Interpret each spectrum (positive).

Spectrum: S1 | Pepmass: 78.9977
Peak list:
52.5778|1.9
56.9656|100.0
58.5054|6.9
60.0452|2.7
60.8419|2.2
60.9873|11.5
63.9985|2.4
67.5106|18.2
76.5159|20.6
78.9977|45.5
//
Likely inorganic or metal-containing ion. The spectrum may be mixed. It comes off at 201 s. Energy setting: 55.

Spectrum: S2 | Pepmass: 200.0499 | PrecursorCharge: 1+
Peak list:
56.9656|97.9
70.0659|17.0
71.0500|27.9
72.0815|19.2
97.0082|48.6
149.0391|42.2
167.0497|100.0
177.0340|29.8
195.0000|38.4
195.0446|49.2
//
By mass alone: 70.0659 C4H8N+. No formula scored well. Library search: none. The spectrum may be mixed. It comes off at 214 s. Energy setting: 55.

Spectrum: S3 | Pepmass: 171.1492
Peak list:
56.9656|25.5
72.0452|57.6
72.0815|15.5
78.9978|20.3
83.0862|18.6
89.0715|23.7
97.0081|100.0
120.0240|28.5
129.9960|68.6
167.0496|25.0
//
Ion formula probably C9H19N2O+. This spectrum alone may not be enough to confirm it. Some main peaks are unassigned, so the spectrum may be mixed. The spectrum may be mixed. It comes off at 209 s. Energy setting: 55.

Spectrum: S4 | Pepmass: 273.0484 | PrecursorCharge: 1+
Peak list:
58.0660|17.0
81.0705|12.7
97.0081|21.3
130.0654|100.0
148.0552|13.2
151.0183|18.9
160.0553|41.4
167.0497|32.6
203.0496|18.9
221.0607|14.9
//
No formula scored well. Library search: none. It comes off at 213 s. Energy setting: 55.

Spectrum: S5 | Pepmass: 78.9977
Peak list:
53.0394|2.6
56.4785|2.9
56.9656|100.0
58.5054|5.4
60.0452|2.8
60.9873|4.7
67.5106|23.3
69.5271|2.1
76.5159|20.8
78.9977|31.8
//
Likely inorganic or metal-containing ion. The spectrum may be mixed. It comes off at 239 s. Energy setting: 55.

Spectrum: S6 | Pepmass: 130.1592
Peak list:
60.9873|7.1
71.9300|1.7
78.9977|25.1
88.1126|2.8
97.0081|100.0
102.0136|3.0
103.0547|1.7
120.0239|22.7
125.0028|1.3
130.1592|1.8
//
Ion formula probably C8H20N+. Some main peaks are unassigned, so the spectrum may be mixed. The spectrum may be mixed. It comes off at 248 s. Energy setting: 55.

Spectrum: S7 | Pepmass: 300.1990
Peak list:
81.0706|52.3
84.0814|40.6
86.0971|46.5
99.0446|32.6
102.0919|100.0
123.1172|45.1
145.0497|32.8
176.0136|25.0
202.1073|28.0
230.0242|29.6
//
By mass alone: 123.1172 C9H15+, 102.0919 C5H12NO+, 99.0446 C5H7O2+, 86.0971 C5H12N+, 84.0814 C5H10N+, 81.0706 C6H9+. Formula candidates: C16H30NO2S+ (score 0.15, explains 53%). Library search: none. It comes off at 210 s. Energy setting: 55.

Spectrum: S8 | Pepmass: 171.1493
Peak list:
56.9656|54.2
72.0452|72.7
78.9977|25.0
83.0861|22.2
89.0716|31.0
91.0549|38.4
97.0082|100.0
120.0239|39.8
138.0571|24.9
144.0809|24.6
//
Ion formula probably C9H19N2O+. Some main peaks are unassigned, so the spectrum may be mixed. The spectrum may be mixed. It comes off at 256 s. Energy setting: 55.

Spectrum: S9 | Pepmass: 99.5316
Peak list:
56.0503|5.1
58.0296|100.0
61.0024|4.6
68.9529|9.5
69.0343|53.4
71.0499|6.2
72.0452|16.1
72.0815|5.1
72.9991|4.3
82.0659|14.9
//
No formula scored well. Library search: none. The spectrum may be mixed. It comes off at 225 s. Energy setting: 55.

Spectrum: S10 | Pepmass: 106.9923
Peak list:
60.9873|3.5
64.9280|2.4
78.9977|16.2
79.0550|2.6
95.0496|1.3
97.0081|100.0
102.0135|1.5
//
Likely aluminium adduct ion: AlCH4O4+. It comes off at 220 s. Energy setting: 55.

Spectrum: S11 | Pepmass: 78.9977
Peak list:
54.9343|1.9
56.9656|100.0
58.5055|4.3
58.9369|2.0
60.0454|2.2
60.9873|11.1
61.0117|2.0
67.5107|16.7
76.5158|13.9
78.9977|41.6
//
Likely inorganic or metal-containing ion. The spectrum may be mixed. It comes off at 216 s. Energy setting: 55.

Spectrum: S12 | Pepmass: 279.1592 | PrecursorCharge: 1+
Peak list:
58.0659|6.5
81.0706|6.9 "C6H9+"
84.9603|14.3
86.0971|6.3
91.0547|7.6 "C7H7+"
120.0810|9.8
121.0290|8.5 "C7H5O2+"
149.0236|100.0 "C8H5O3+"
157.0074|6.1
213.0341|9.6
//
Likely formula C16H22O4 ([M+H]+, ion C16H23O4+). Class: Benzene and substituted derivatives. It comes off at 230 s. Energy setting: 55.
Candidates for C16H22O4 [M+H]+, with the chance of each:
  Dibutyl phthalate, CCCCOC(=O)c1ccccc1C(=O)OCCCC, p=35%
  Diisobutyl phthalate, CC(C)COC(=O)c1ccccc1C(=O)OCC(C)C, p=8%
  Octyl hydrogen phthalate, CCCCCCCCOC(=O)c1ccccc1C(=O)O, p=4%
  Butyl isobutyl phthalate, CCCCOC(=O)c1ccccc1C(=O)OCC(C)C, p=4%
  2-Methyl butyl propyl phthalate, CCCOC(=O)c1ccccc1C(=O)OCC(C)CC, p=4%
  none of these, p=45%

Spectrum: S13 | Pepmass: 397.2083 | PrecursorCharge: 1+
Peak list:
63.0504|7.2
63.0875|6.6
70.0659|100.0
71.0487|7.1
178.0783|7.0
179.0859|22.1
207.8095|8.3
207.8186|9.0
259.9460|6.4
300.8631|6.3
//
By mass alone: 70.0659 C4H8N+. Formula candidates: C18H29N4O6+ (score 0.19, explains 42%). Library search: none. It comes off at 243 s. Energy setting: 55.

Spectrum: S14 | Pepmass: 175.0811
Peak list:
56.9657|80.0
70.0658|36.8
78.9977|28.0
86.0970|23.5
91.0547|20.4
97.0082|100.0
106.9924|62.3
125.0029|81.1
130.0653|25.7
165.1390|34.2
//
No formula scored well. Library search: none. It comes off at 260 s. Energy setting: 55.

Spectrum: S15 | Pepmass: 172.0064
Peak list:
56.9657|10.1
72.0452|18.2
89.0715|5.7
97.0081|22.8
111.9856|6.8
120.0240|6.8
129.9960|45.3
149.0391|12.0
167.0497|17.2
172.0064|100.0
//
Precursor loses C2H2O to 129.9960. No formula scored well. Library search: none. The spectrum may be mixed. It comes off at 217 s. Energy setting: 55.

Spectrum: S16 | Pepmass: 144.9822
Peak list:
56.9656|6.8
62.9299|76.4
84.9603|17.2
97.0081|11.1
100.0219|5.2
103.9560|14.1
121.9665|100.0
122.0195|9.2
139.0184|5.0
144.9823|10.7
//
Likely inorganic or metal-containing ion. It comes off at 252 s. Energy setting: 55.

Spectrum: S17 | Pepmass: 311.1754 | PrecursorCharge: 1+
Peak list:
72.0815|12.0 "C4H10N+"
75.0270|10.3
120.0812|4.4 "C8H10N+"
158.0397|6.1
160.0552|21.4
178.0779|33.3 "C14H10+•"
179.0858|100.0 "C14H11+"
180.0895|6.7
269.1081|4.3
289.1339|6.9
//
Tentatively NCCCCNC(=O)OCC1c2ccccc2-c2ccccc21 (C19H22N2O2, [M+H]+). It comes off at 207 s. Energy setting: 55.
Candidates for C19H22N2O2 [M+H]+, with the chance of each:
  NCCCCNC(=O)OCC1c2ccccc2-c2ccccc21, p=63%
  none of these, p=37%

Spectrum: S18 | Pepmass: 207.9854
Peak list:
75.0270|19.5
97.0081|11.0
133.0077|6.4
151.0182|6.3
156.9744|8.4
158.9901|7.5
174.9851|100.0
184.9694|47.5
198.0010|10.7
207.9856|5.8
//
Likely inorganic or metal-containing ion. This scan alone may not settle the call. It comes off at 221 s. Energy setting: 55.

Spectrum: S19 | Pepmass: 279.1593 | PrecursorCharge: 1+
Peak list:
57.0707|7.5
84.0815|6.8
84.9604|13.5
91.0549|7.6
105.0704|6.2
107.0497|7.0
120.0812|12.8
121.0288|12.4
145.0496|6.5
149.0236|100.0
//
Formula candidates: C16H23O4+ (score 0.66, explains 45%). Top candidate: [M+H]+ of C16H22O4. If C16H23O4+: fragments: 149.0236 C8H5O3+, 145.0496 C6H9O4+, 121.0288 C7H5O2+, 107.0497 C7H7O+, 105.0704 C8H9+, 91.0549 C7H7+, 57.0707 C4H9+. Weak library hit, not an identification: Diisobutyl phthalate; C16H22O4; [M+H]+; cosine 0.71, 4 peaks. It comes off at 253 s. Energy setting: 55.

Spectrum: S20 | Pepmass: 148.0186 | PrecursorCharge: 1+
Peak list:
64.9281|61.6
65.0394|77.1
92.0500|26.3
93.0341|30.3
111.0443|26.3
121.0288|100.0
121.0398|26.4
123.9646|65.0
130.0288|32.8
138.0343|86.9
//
No formula scored well. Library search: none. It comes off at 254 s. Energy setting: 55.

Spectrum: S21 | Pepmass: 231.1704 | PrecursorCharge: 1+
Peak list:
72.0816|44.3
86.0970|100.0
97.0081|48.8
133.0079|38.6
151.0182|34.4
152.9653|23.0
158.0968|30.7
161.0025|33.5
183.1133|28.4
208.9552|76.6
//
Ion formula probably C11H23N2O3+. Some main peaks are unassigned, so the spectrum may be mixed. It comes off at 238 s. Energy setting: 55.

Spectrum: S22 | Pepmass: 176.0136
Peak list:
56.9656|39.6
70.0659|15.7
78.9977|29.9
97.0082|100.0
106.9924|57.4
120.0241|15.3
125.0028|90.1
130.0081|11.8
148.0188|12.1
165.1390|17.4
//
Precursor loses CO to 148.0188, CH2O2 to 130.0081. No formula scored well. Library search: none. It comes off at 253 s. Energy setting: 55.

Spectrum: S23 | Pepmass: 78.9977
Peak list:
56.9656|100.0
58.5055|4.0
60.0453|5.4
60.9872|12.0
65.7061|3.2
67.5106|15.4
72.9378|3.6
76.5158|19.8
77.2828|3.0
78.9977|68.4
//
Likely inorganic or metal-containing ion. This scan alone may not settle the call. The spectrum may be mixed. It comes off at 255 s. Energy setting: 55.

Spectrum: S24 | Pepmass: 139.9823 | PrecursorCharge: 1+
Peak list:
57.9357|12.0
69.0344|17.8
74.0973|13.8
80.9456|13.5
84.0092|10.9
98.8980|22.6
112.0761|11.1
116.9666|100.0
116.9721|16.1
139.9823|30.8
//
Likely inorganic or metal-containing ion. It comes off at 224 s. Energy setting: 55.

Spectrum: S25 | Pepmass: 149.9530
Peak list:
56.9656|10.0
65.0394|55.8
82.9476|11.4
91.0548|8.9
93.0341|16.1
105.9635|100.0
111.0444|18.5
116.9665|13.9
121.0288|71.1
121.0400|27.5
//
Precursor loses CO2 to 105.9635. No formula scored well. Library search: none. It comes off at 216 s. Energy setting: 55.

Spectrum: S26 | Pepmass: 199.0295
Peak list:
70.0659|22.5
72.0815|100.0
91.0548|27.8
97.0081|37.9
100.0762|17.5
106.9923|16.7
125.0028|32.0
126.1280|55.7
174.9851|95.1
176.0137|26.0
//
No formula scored well. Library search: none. The spectrum may be mixed. It comes off at 259 s. Energy setting: 55.

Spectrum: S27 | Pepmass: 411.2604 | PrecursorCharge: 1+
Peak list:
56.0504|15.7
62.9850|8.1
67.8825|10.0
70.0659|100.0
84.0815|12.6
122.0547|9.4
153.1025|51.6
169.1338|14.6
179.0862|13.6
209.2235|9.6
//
By mass alone: 169.1338 C9H17N2O+, 153.1025 C8H13N2O+, 84.0815 C5H10N+, 70.0659 C4H8N+. Formula candidates: C20H35N4O5+ (score 0.41, explains 51%). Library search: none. It comes off at 235 s. Energy setting: 55.

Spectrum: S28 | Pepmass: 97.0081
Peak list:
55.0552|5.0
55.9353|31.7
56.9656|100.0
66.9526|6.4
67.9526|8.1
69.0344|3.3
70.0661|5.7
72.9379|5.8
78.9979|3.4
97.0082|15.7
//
Likely inorganic or metal-containing ion. It comes off at 256 s. Energy setting: 55.

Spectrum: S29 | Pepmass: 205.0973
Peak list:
56.9656|8.1
91.0548|18.7 "C7H7+"
97.0081|17.3
103.0547|12.9 "C8H7+"
114.0428|15.0
120.0811|100.0 "C8H10N+ (C3H3NO2 lost)"
130.0653|4.3 "C9H8N+ (C2H5NO2 lost)"
131.0493|10.2 "C9H7O+ (C2H6N2O lost)"
132.0810|20.6 "C9H10N+ (C2H3NO2 lost)"
149.0235|8.4
//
[M+H]+ of C11H12N2O2; a weak lead is O=C1CNC(=O)C(Cc2ccccc2)N1 or something close to it. It comes off at 198 s. Energy setting: 55.
Candidates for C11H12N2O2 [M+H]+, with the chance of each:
  O=C1CNC(=O)C(Cc2ccccc2)N1, p=54%
  none of these, p=46%

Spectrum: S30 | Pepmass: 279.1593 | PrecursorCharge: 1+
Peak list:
56.9656|32.4
71.9527|5.8
84.9604|7.0
97.0085|5.9
105.0702|5.3 "C8H9+"
120.0813|5.0
121.0289|7.3 "C7H5O2+"
149.0235|100.0 "C8H5O3+"
181.0111|6.4
195.0001|17.5
//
Likely formula C16H22O4 ([M+H]+, ion C16H23O4+). It comes off at 203 s. Energy setting: 55.
Candidates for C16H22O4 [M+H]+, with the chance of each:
  Dibutyl phthalate, CCCCOC(=O)c1ccccc1C(=O)OCCCC, p=39%
  Octyl hydrogen phthalate, CCCCCCCCOC(=O)c1ccccc1C(=O)O, p=11%
  Diisobutyl phthalate, CC(C)COC(=O)c1ccccc1C(=O)OCC(C)C, p=11%
  2-Methyl butyl propyl phthalate, CCCOC(=O)c1ccccc1C(=O)OCC(C)CC, p=4%
  Butyl isobutyl phthalate, CCCCOC(=O)c1ccccc1C(=O)OCC(C)C, p=4%
  none of these, p=31%

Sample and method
Source: Bacteroides thetaiotaomicron
Mass spectrometer: Thermo Q-Exactive HF
Sample: time: 24 h; strain: ATCC 29148; material: microbial cells; method: Fmoc-derivatization-LC-HRMS; treatment: 13C-labelled inulin tracer
Dataset: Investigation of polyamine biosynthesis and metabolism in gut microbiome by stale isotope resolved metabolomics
